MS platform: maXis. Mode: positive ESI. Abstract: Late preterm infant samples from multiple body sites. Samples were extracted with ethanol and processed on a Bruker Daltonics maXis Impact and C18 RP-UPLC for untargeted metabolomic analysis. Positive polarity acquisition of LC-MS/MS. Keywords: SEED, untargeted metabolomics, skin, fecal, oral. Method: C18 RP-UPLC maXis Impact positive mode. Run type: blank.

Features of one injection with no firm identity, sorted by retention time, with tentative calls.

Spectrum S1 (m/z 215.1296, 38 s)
strong (>30%): 215.130 [precursor]
medium (5-30%): 84.960 105.035 133.074 158.085 173.109 [C11H13N2+ loss of CH2N2] 174.103 [C10H12N3+ loss of C2H3N] 198.101 [C12H12N3+ loss of NH3]
Assignment: Ion C12H15N4+, likely [M+H]+ of C12H14N4; structure open. (p = 0.72)

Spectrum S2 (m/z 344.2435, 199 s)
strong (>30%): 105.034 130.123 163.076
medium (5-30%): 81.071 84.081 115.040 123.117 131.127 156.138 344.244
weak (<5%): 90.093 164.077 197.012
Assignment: Candidate ion formulas, none certain: C18H34NO5+ (87% of fragment height). If right, neutral C18H33NO5, [M+H]+. Assuming C18H34NO5+: peaks explained: 163.076 C10H11O2+, 156.138 C9H18NO+, 130.123 C7H16NO+, 123.117 C9H15+, 115.040 C5H7O3+, 105.034 C7H5O+, 84.081 C5H10N+, 81.071 C6H9+.

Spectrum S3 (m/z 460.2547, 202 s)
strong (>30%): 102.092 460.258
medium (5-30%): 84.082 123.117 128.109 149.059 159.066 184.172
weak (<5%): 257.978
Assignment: Candidate ion formulas, none certain: C22H38NO9+ (84% of fragment height). By mass alone: 84.082 C5H10N+.

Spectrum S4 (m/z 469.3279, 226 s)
strong (>30%): 102.092 [C5H12NO+] 469.329 [precursor]
medium (5-30%): 103.096 123.118 [C9H15+] 128.108 [C7H14NO+] 168.138 [C10H18NO+] 233.076 [C8H13N2O6+] 285.065
weak (<5%): 124.119 184.172 [C11H22NO+] 215.024
Assignment: Ion formula probably C25H45N2O6+. (p = 0.52)

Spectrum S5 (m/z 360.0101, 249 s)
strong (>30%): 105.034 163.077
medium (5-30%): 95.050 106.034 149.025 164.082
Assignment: No confident match or formula.

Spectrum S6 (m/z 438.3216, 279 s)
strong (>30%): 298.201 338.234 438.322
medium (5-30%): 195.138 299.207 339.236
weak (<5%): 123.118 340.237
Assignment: Candidate ion formulas, none certain: C25H44NO5+ (92% of fragment height). Assuming C25H44NO5+: main product ions: 338.234 C19H32NO4+, 298.201 C16H28NO4+, 195.138 C12H19O2+.

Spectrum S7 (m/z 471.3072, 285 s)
strong (>30%): 102.092 [C5H12NO+] 123.117 [C9H15+] 471.306 [precursor]
medium (5-30%): 128.107 [C7H14NO+] 184.168 [C11H22NO+] 302.195 [C15H28NO5+]
weak (<5%): 81.071 [C6H9+] 84.081
Assignment: Ion C24H43N2O7+, likely [M+H]+ of C24H42N2O7; structure open. (p = 0.80)

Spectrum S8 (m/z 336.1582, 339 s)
strong (>30%): 124.113 [C8H14N+] 136.052 [C5H11ClNO+]
medium (5-30%): 105.033 [C7H5O+] 123.117 [C9H15+] 138.048 149.015 [C9H6Cl+] 149.059 [C9H9O2+] 150.063 167.025 [C9H8ClO+] 197.013 215.020 241.185
Assignment: Ion formula probably C15H27ClNO5+. (p = 0.50).
Ranked candidates for C15H26ClNO5 [M+H]+: CC1(C)CC(OC(=O)CCC(=O)O)CC(C)(C)N1OCCCl (in silico) (0.15) | not listed (0.85)

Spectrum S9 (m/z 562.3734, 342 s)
strong (>30%): 362.270 [C22H36NO3+] 363.273 562.375 [precursor]
medium (5-30%): 81.071 [C6H9+] 102.093 123.118 [C9H15+] 219.176 [C15H23O+] 266.177 [C15H24NO3+]
weak (<5%): 305.214 306.207 [C18H28NO3+] 322.240 [C19H32NO3+] 362.221 [C17H32NO7+] 388.288 444.356
Assignment: Ion formula probably C32H52NO7+. (p = 0.61).
Ranked candidates for C32H51NO7 [M+H]+: CC(C)(C)c1cc(CCC(=O)OCCN2C(C)(C)CC(OC(=O)CCC(=O)O)CC2(C)C)cc(C(C)(C)C)c1O (in silico) (0.19) | not listed (0.81)

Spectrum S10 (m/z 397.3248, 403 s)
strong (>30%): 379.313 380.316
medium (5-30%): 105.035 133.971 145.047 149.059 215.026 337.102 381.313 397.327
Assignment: Candidate ion formulas, none certain: C26H41N2O+ (60% of fragment height). Mass differences fit H2O to 379.313.

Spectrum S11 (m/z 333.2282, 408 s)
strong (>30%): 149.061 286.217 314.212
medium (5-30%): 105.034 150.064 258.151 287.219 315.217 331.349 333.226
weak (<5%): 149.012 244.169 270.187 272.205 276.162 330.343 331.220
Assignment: Candidate ion formulas, none certain: C17H33O6+ (64% of fragment height); C18H29N4O2+ (74% of fragment height). If right, neutral C17H32O6, [M+H]+. Assuming C17H33O6+: main product ions: 149.061 C9H9O2+, 105.034 C7H5O+.

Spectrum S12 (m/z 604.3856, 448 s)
strong (>30%): 177.128 [C12H17O+] 207.102 [C12H15O3+] 263.165 [C16H23O3+]
medium (5-30%): 87.044 [C4H7O2+] 121.065 [C8H9O+] 163.075 [C10H11O2+] 178.131 208.106 219.138 [C14H19O2+] 264.168
weak (<5%): 161.097 164.080 179.133 220.143 265.168 313.164 475.234
Assignment: Likely Cc1cc(CCC(=O)OCCOCCOCCOC(=O)CCc2cc(C)c(O)c(C(C)(C)C)c2)cc(C(C)(C)C)c1O (C34H50O8, [M+NH4]+). Class: Benzene and substituted derivatives. (p = 0.85).
Ranked candidates for C34H50O8 [M+NH4]+: Cc1cc(CCC(=O)OCCOCCOCCOC(=O)CCc2cc(C)c(O)c(C(C)(C)C)c2)cc(C(C)(C)C)c1O (0.85) | not listed (0.15)

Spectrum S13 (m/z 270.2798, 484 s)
strong (>30%): 270.278 [precursor]
medium (5-30%): 102.093 [C5H12NO+] 116.108 [C6H14NO+] 158.153 [C9H20NO+] 228.231 [C14H30NO+ loss of C3H6]
Assignment: Tentatively 7-methyl-N-octyloctanamide, CCCCCCCCNC(=O)CCCCCC(C)C or a related isomer (C17H35NO, [M+H]+). Class: Fatty Acyls. (p = 0.51).
Ranked candidates for C17H35NO [M+H]+: N-octylnonanamide, CCCCCCCCNC(=O)CCCCCCCC (0.27) | N-propyltetradecanamide, CCCCCCCCCCCCCC(=O)NCCC (0.11) | N-dodecylpentanamide, CCCCCCCCCCCCNC(=O)CCCC (0.05) | 7-methyl-N-octyloctanamide, CCCCCCCCNC(=O)CCCCCC(C)C (0.04) | not listed (0.53)

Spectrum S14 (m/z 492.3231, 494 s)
strong (>30%): 307.109 [C16H20O4P+] 363.173 [C20H28O4P+]
medium (5-30%): 251.049 308.113 364.175 419.233 [C24H36O4P+ loss of C4H11N] 420.237 441.215 475.295 [C28H44O4P+ loss of NH3] 489.335
weak (<5%): 252.047 365.179 381.179
Assignment: [M+NH4]+ of C28H43O4P; best candidate, uncertain: bis(2,4-ditert-butylphenyl) hydrogen phosphate, CC(C)(C)c1ccc(OP(=O)(O)Oc2ccc(C(C)(C)C)cc2C(C)(C)C)c(C(C)(C)C)c1. Class: Organic phosphoric acids and derivatives. (p = 0.64).
Ranked candidates for C28H43O4P [M+NH4]+: bis(2,4-ditert-butylphenyl) hydrogen phosphate, CC(C)(C)c1ccc(OP(=O)(O)Oc2ccc(C(C)(C)C)cc2C(C)(C)C)c(C(C)(C)C)c1 (0.64) | bis(2,6-ditert-butylphenyl) hydrogen phosphate, CC(C)(C)c1cccc(C(C)(C)C)c1OP(=O)(O)Oc1c(C(C)(C)C)cccc1C(C)(C)C (0.04) | bis(3,5-ditert-butylphenyl) hydrogen phosphate, CC(C)(C)c1cc(OP(=O)(O)Oc2cc(C(C)(C)C)cc(C(C)(C)C)c2)cc(C(C)(C)C)c1 (0.03) | not listed (0.29)

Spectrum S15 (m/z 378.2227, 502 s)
strong (>30%): 182.097 [C13H12N+] 378.223 [precursor]
medium (5-30%): 105.072 [C8H9+] 129.048 363.320
weak (<5%): 145.043 181.088 183.100 347.292
Assignment: [M+H]+ of C28H27N; best candidate, uncertain: 4-(1-phenylethyl)-N-[4-(1-phenylethyl)phenyl]aniline, CC(c1ccccc1)c1ccc(Nc2ccc(C(C)c3ccccc3)cc2)cc1. (p = 0.64).
Ranked candidates for C28H27N [M+H]+: 4-(1-phenylethyl)-N-[4-(1-phenylethyl)phenyl]aniline, CC(c1ccccc1)c1ccc(Nc2ccc(C(C)c3ccccc3)cc2)cc1 (0.64) | not listed (0.36)

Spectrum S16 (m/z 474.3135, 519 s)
strong (>30%): 306.127 [C16H21NO3P+] 362.190 [C20H29NO3P+]
medium (5-30%): 250.060 [C12H13NO3P+] 251.051 307.120 308.112 363.190 364.190 418.250 [C24H37NO3P+ loss of C4H8]
weak (<5%): 419.239 471.364
Assignment: Ion formula probably C28H45NO3P+. Class: Benzene and substituted derivatives. (p = 0.72).
Ranked candidates for C28H44NO3P [M+H]+: CC(C)(C)c1ccc(OP(N)(=O)Oc2ccc(C(C)(C)C)cc2C(C)(C)C)c(C(C)(C)C)c1 (in silico) (0.18) | not listed (0.82)
